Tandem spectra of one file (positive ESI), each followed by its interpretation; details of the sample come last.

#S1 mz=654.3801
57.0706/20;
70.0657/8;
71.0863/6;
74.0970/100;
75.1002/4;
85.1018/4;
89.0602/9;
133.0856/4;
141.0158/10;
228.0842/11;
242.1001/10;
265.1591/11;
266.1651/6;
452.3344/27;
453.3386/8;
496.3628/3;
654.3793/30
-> Small ions: 89.0602 C4H9O2+, 74.0970 C4H12N+, 70.0657 C4H8N+. No formula scored well. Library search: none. tR 10.6 min.

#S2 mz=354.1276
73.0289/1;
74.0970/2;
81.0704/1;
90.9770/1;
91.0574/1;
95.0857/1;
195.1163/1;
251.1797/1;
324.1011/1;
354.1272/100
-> Small ions: 95.0857 C7H11+, 81.0704 C6H9+, 74.0970 C4H12N+, 73.0289 C3H5O2+. No formula scored well. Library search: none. tR 10.4 min.

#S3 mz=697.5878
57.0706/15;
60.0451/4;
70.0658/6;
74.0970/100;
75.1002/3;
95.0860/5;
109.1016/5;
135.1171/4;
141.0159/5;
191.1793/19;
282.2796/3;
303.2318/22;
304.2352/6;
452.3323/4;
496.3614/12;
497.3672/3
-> Small ions: 109.1016 C8H13+, 95.0860 C7H11+, 74.0970 C4H12N+. No formula scored well. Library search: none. tR 10.5 min.

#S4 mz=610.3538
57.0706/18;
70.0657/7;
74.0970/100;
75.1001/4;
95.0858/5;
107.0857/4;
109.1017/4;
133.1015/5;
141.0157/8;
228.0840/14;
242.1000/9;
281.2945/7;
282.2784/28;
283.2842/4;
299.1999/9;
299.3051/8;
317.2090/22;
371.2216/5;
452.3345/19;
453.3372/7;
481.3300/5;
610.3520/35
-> Small ions: 74.0970 C4H12N+, 70.0657 C4H8N+. No formula scored well. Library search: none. tR 10.5 min.

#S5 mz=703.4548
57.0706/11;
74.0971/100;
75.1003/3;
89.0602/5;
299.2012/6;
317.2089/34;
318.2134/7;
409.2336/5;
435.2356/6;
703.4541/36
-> Small ions: 89.0602 C4H9O2+, 74.0971 C4H12N+. No formula scored well. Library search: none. tR 10.7 min.

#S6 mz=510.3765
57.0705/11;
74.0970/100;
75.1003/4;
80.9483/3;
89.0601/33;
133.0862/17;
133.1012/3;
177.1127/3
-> Small ions: 89.0601 C4H9O2+, 74.0970 C4H12N+. Often a marker: 89.0601 (polyethylene glycol unit); isomers are possible. No formula scored well. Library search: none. tR 10.4 min.

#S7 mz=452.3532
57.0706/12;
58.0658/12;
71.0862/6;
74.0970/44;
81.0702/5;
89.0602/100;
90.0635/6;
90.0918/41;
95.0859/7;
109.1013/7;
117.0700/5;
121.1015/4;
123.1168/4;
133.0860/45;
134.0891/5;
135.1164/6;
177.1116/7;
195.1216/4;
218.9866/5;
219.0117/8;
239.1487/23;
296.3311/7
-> Small ions: 117.0700 C9H9+, 109.1013 C8H13+, 95.0859 C7H11+, 90.0918 C4H12NO+, 89.0602 C4H9O2+, 74.0970 C4H12N+. Often a marker: 89.0602 (polyethylene glycol unit); isomers are possible. No formula scored well. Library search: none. tR 10.6 min.

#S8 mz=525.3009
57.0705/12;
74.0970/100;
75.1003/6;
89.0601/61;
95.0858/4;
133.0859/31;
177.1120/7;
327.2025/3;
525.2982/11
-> Small ions: 89.0601 C4H9O2+, 74.0970 C4H12N+. Often a marker: 89.0601 (polyethylene glycol unit); isomers are possible. No formula scored well. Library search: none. tR 10.4 min.

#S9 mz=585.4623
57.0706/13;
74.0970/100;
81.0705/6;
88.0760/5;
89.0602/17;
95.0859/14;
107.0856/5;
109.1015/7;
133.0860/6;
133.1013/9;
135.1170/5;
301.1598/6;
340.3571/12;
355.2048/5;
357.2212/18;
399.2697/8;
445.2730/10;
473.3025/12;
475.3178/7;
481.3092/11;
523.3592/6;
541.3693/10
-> Best ion formula, uncertain: C36H61N2O4+. tR 10.4 min.
Fragment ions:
57.0706: C4H9+
74.0970: C4H12N+
81.0705: C6H9+
88.0760: C4H10NO+
95.0859: C7H11+
107.0856: C8H11+
109.1015: C8H13+
135.1170: C10H15+
301.1598: C22H21O+

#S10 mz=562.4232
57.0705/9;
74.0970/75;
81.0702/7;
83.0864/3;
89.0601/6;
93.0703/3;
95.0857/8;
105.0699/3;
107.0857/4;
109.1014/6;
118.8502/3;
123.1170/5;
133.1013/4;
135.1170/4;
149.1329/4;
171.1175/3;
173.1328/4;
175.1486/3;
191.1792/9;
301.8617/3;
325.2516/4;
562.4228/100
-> Best ion formula, uncertain: C35H57NNaO3+. Another ion of the same compound would help confirm this. tR 10.6 min.
Fragment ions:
57.0705: C4H9+
74.0970: C4H12N+
81.0702: C6H9+
93.0703: C7H9+
95.0857: C7H11+
105.0699: C8H9+
107.0857: C8H11+
109.1014: C8H13+
123.1170: C9H15+
135.1170: C10H15+
149.1329: C11H17+
171.1175: C13H15+
173.1328: C13H17+
175.1486: C13H19+
191.1792: C14H23+
325.2516: C21H34NaO+
562.4228: C35H57NNaO3+ (precursor)

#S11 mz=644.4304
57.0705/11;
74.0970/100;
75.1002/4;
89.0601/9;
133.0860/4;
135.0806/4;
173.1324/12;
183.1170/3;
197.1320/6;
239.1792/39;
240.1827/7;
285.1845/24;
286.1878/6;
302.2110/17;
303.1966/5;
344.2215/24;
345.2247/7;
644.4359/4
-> Small ions: 173.1324 C13H17+, 89.0601 C4H9O2+, 74.0970 C4H12N+. No formula scored well. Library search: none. tR 10.4 min.

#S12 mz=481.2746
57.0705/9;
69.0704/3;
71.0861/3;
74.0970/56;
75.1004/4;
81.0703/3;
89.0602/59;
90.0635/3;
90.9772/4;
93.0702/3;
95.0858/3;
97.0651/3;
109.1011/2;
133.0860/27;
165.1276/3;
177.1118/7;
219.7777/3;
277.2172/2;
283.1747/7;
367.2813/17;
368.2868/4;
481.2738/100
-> Small ions: 165.1276 C11H17O+, 95.0858 C7H11+, 89.0602 C4H9O2+, 74.0970 C4H12N+. Often a marker: 89.0602 (polyethylene glycol unit); isomers are possible. No formula scored well. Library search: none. tR 10.4 min.

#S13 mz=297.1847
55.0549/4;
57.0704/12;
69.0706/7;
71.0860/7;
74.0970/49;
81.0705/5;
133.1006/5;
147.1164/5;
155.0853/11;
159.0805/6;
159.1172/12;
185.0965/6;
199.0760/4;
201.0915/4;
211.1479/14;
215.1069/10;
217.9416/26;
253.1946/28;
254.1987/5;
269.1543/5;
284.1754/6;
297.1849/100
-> Best ion formula, uncertain: C20H25O2+. tR 10.6 min.

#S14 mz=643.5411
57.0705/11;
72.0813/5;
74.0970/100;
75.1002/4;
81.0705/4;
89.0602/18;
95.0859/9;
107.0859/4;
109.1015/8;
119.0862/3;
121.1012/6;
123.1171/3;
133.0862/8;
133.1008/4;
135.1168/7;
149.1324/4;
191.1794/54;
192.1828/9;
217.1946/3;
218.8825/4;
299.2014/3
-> Ranked ion formulas (unconfirmed): C40H71N2O4+ (score 0.56, explains 77%). Under C40H71N2O4+: fragments: 191.1794 C14H23+, 135.1168 C10H15+, 109.1015 C8H13+, 107.0859 C8H11+, 95.0859 C7H11+, 74.0970 C4H12N+, 72.0813 C4H10N+, 57.0705 C4H9+. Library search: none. tR 10.5 min.

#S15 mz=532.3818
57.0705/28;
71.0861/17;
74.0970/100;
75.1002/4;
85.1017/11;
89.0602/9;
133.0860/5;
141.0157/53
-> Small ions: 89.0602 C4H9O2+, 85.1017 C6H13+, 74.0970 C4H12N+, 71.0861 C5H11+. Ranked ion formulas (unconfirmed): C26H55NNaO8+ (score 0.10, explains 79%). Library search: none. tR 10.4 min.

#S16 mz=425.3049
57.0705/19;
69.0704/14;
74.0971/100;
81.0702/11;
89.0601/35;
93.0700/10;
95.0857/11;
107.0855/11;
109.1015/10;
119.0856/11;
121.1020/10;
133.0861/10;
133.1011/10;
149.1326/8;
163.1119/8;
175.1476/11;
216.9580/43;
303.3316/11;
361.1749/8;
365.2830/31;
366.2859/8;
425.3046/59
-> Best ion formula, uncertain: C28H41O3+. This spectrum alone may not be enough to confirm it. tR 10.5 min.

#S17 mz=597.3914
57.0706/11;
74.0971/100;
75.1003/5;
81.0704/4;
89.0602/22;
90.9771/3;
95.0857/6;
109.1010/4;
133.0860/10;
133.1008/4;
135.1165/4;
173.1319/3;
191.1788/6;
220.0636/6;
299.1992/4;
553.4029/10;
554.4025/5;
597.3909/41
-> Losses from the precursor: CO2 to 553.4029. Small ions: 95.0857 C7H11+, 89.0602 C4H9O2+, 74.0971 C4H12N+. Often a marker: 89.0602 (polyethylene glycol unit); isomers are possible. No formula scored well. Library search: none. tR 10.6 min.

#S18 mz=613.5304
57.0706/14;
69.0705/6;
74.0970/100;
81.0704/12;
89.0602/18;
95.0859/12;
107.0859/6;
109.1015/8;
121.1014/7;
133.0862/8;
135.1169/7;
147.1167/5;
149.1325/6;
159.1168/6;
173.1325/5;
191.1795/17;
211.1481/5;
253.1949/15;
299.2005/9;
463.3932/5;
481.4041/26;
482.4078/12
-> Small ions: 159.1168 C12H15+, 149.1325 C11H17+, 147.1167 C11H15+, 135.1169 C10H15+, 109.1015 C8H13+, 107.0859 C8H11+, 95.0859 C7H11+, 89.0602 C4H9O2+, 81.0704 C6H9+, 74.0970 C4H12N+. Often a marker: 89.0602 (polyethylene glycol unit); isomers are possible. Ranked ion formulas (unconfirmed): C39H69N2O3+ (score 0.44, explains 86%). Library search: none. tR 10.6 min.

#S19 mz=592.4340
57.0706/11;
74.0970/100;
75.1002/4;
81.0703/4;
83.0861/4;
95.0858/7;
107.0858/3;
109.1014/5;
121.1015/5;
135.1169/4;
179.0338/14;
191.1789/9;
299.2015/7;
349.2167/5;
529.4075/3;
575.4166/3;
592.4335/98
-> Ranked ion formulas (unconfirmed): C31H63NO7P+ (score 0.51, explains 73%). Top candidate: [M+H]+ of C31H62NO7P. Under C31H63NO7P+: main product ions: 299.2015 C20H27O2+, 191.1789 C14H23+, 179.0338 C9H7O4+, 109.1014 C8H13+, 95.0858 C7H11+, 81.0703 C6H9+, 74.0970 C4H12N+, 57.0706 C4H9+. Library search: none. tR 10.5 min.

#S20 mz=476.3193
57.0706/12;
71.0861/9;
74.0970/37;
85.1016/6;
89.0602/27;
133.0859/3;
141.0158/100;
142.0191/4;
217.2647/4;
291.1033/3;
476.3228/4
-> Small ions: 89.0602 C4H9O2+, 85.1016 C6H13+, 74.0970 C4H12N+, 71.0861 C5H11+. Often a marker: 89.0602 (polyethylene glycol unit); isomers are possible. Ranked ion formulas (unconfirmed): C22H47NNaO8+ (score 0.20, explains 68%). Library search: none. tR 10.4 min.

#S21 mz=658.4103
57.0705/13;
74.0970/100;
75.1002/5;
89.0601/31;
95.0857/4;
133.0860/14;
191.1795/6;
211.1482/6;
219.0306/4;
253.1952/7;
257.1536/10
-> Small ions: 89.0601 C4H9O2+, 74.0970 C4H12N+. Often a marker: 89.0601 (polyethylene glycol unit); isomers are possible. No formula scored well. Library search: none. tR 10.6 min.

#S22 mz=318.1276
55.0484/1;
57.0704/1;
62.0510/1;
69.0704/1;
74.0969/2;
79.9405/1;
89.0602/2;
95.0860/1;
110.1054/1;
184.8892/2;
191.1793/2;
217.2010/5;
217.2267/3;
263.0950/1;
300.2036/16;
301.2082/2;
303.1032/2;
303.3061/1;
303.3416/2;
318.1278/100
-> Small ions: 95.0860 C7H11+, 89.0602 C4H9O2+, 74.0969 C4H12N+, 69.0704 C5H9+, 57.0704 C4H9+. No formula scored well. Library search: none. tR 10.5 min.

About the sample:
Source given for the study: environmental samples
Mass spectrometer: Q Exactive HF
Preparation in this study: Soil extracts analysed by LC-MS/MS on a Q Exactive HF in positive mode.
Setting: forest
Material: forest soil
Method: positive mode LC-MS/MS, Q Exactive HF
Project: Tuebingen Forest Soil Meta-Metabolome
Accession: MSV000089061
